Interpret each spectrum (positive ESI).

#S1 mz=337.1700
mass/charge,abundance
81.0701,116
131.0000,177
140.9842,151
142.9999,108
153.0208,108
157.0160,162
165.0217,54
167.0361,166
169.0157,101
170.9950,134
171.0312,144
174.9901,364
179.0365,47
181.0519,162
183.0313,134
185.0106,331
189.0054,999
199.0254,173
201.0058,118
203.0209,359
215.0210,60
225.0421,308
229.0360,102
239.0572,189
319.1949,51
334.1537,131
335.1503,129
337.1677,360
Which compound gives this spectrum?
Reads as nickel adduct ion (NiC15H35O2S+). Observed at 7.9 min.

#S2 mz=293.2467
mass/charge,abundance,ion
67.0545,494,C5H7+
69.0701,100,C5H9+
79.0543,107,C6H7+
81.0700,999,C6H9+
83.0855,91,C6H11+
93.0700,132,C7H9+
95.0492,154,C6H7O+
95.0855,826,C7H11+
107.0854,163,C8H11+
109.1011,363,C8H13+
119.0855,88,C9H11+
121.1009,124,C9H13+
123.1165,163,C9H15+
131.0854,110,C10H11+
135.1166,100,C10H15+
137.1320,186,C10H17+
145.1010,96,C11H13+
149.0960,119,C10H13O+
149.1317,110,C11H17+
151.1116,352,C10H15O+
151.1479,102,C11H19+
159.1167,119,C12H15+
163.1118,115,C11H15O+
163.1482,85,C12H19+
173.1321,101,
243.2110,86,C18H27+ (CH6O2 lost)
275.1996,91,
293.2469,297,C19H33O2+ (precursor)
Which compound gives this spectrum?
Tentatively the lipid FA 18:3 methyl ester (C19H32O2, [M+H]+). Observed at 7.9 min.

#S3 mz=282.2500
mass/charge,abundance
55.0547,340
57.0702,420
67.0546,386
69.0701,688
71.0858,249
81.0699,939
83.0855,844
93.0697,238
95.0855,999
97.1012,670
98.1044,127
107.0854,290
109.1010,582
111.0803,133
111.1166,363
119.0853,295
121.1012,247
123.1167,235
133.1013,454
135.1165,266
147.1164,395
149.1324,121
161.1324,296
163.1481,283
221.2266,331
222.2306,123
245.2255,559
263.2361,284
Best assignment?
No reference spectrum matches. No formula scored well. By mass alone: 81.0699 C6H9+, 71.0858 C5H11+, 69.0701 C5H9+, 67.0546 C5H7+, 57.0702 C4H9+, 55.0547 C4H7+. Observed at 7.9 min.

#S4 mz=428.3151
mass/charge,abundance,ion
120.0807,999,C8H10N+
166.0861,794,C9H12NO2+
238.0955,70,
246.8678,103,
315.2331,71,
387.1838,106,
Identity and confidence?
Likely the lipid FA 18:2 amide of phenylalanine (C27H41NO3, [M+H]+). Observed at 7.9 min.

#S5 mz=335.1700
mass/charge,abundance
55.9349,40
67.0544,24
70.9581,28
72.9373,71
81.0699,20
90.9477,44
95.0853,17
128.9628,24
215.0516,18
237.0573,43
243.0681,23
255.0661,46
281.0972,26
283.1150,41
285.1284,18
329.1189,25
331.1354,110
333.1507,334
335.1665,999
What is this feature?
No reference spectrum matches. No formula scored well. By mass alone: 81.0699 C6H9+, 67.0544 C5H7+. Observed at 7.9 min.

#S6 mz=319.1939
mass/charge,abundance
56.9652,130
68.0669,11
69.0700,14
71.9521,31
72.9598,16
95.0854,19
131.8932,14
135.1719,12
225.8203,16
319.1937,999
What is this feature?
Reads as calcium adduct ion (CaC18H31O2+). Observed at 7.9 min.

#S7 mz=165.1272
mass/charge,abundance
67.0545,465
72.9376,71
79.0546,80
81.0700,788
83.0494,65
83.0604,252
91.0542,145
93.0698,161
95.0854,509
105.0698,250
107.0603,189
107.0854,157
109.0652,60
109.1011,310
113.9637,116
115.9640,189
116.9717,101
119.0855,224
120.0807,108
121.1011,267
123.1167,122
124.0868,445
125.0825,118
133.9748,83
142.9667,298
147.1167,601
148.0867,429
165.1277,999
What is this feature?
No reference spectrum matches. Formula candidates: C11H17O+ (score 0.89, explains 63%). If C11H17O+: main product ions: 147.1167 C11H15+, 123.1167 C9H15+, 121.1011 C9H13+, 119.0855 C9H11+, 109.1011 C8H13+, 107.0854 C8H11+, 105.0698 C8H9+, 95.0854 C7H11+, 93.0698 C7H9+, 91.0542 C7H7+, 83.0494 C5H7O+, 81.0700 C6H9+, 79.0546 C6H7+, 67.0545 C5H7+. Neutral losses: H2O to 147.1167, C2H2O to 123.1167, C2H6O to 119.0855. Observed at 7.9 min.

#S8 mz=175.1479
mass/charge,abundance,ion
55.0546,14,C4H7+
67.0544,35,C5H7+
69.0701,16,C5H9+
79.0543,35,C6H7+ (C7H12 lost)
81.0699,117,C6H9+ (C7H10 lost)
91.0541,131,C7H7+ (C6H12 lost)
92.9001,73,
93.0698,115,C7H9+ (C6H10 lost)
95.0856,115,C7H11+ (C6H8 lost)
105.0698,204,C8H9+ (C5H10 lost)
107.0853,51,C8H11+ (C5H8 lost)
116.9717,15,
119.0855,327,C9H11+ (C4H8 lost)
132.0803,18,
133.1010,319,C10H13+ (C3H6 lost)
133.9281,123,
134.0713,14,
147.1167,192,C11H15+ (C2H4 lost)
148.0870,20,
151.9389,344,
169.9505,16,
175.1479,999,C13H19+ (precursor)
Annotation?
Composition C13H19+; not identified further. May be an in-source fragment. Observed at 7.9 min.

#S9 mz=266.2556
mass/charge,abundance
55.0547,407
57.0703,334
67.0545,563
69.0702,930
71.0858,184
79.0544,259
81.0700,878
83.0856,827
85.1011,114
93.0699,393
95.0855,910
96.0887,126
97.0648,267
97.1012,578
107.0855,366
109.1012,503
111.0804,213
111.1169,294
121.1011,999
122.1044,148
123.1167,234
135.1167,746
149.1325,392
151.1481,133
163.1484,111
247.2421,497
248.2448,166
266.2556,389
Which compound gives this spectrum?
Tentatively the lipid FA 18:1 (C18H34O2, [M+H-H2O]+). The selected precursor is its M+1 isotope peak. Observed at 7.9 min.

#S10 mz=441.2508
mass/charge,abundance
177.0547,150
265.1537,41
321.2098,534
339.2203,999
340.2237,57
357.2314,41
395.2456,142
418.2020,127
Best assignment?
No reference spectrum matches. Formula candidates: C22H38N2O5P+ (score 0.19, explains 69%). Neutral losses: CH2O2 to 395.2456. Observed at 7.9 min.

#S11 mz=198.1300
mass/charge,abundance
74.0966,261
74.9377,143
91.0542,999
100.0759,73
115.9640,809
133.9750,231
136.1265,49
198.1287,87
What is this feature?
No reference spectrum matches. No formula scored well. By mass alone: 74.0966 C4H12N+. Observed at 8.0 min.

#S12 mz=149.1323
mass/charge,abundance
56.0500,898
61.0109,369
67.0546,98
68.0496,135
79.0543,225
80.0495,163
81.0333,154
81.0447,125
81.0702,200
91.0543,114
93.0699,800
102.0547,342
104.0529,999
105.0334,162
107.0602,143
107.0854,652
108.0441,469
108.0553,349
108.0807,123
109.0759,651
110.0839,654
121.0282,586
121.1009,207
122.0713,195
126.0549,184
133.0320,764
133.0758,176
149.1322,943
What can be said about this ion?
Best ion formula, uncertain: C11H17+. Observed at 8.0 min.

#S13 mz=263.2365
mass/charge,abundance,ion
55.0546,47,C4H7+
57.0703,121,C4H9+
67.0545,274,C5H7+
69.0701,109,C5H9+
71.0857,63,C5H11+
79.0543,53,C6H7+
81.0700,550,C6H9+
83.0855,55,C6H11+
91.0537,48,C7H7+
93.0697,170,C7H9+
95.0855,636,C7H11+
105.0696,109,C8H9+
107.0853,64,C8H11+
109.1011,438,C8H13+
119.0854,116,C9H11+
121.1010,287,C9H13+
123.1164,175,C9H15+
133.1013,222,C10H13+
135.1168,148,C10H15+
147.1164,157,C11H15+
149.1321,167,C11H17+
151.1476,45,C11H19+
161.1323,50,C12H17+
163.1478,128,C12H19+
175.1477,65,C13H19+ (C5H12O lost)
189.1634,50,C14H21+ (C4H10O lost)
245.2263,480,C18H29+ (H2O lost)
263.2365,999,C18H31O+ (precursor)
Best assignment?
Composition C18H31O+; not identified further. Likely class: Fatty Acyls. Observed at 8.0 min.

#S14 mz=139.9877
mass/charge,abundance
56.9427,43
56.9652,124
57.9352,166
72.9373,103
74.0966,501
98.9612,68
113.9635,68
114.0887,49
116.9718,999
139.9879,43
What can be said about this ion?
Reads as inorganic or metal-containing ion. A better scan would help confirm this. Observed at 8.0 min.

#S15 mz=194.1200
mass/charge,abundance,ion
58.0655,213,C3H8N+
70.9418,43,
71.9521,43,
107.0489,42,C7H7O+ (C4H9NO lost)
111.9682,115,
112.9666,55,
129.9788,39,
130.9659,42,
135.0439,716,C8H7O2+ (C3H9N lost)
148.9767,67,
152.0813,41,
194.1171,999,C11H16NO2+ (precursor)
Best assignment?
Likely formula C11H15NO2 ([M+H]+, ion C11H16NO2+). Observed at 8.0 min.
Candidates for C11H15NO2 [M+H]+, with the chance of each: 17% Butyl 4-aminobenzoate, CCCCOC(=O)c1ccc(N)cc1; 4% pentyl pyridine-4-carboxylate, CCCCCOC(=O)c1ccncc1; 79% none of these

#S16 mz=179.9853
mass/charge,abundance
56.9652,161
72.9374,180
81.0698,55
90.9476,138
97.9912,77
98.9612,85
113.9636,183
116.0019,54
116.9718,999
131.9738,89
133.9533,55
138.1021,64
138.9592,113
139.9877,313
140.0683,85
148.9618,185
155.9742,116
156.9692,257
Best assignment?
Reads as iron adduct ion (FeC5H6N3O+). Observed at 8.0 min.

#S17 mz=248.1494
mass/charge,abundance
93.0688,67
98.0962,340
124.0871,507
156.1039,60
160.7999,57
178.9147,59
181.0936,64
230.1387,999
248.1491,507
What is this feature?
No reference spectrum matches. No formula scored well. Neutral losses: H2O to 230.1387. By mass alone: 124.0871 C6H10N3+, 98.0962 C6H12N+. Observed at 8.0 min.

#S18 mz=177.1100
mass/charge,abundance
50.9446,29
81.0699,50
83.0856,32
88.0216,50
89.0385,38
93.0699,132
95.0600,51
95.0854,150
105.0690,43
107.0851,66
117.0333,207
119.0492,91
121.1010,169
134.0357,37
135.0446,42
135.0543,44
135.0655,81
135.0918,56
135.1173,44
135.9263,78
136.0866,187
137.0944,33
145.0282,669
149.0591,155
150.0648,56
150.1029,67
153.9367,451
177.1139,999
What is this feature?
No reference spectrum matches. No formula scored well. By mass alone: 95.0600 C5H7N2+. Observed at 8.0 min.

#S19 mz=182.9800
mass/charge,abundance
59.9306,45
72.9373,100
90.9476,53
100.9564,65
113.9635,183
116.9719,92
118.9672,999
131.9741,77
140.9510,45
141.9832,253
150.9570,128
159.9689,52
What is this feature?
Reads as inorganic or metal-containing ion. Observed at 8.1 min.

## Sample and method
Source given for the study: C57BL/6N
MS platform: Q Exactive
Time: pre sleep deprivation
Material: control food
Method: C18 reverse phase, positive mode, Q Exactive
Extract: methanol-water (1:1)
Latitude and longitude as deposited: 42.06 N, 87.67 W
Project: ONR Primary - Stool
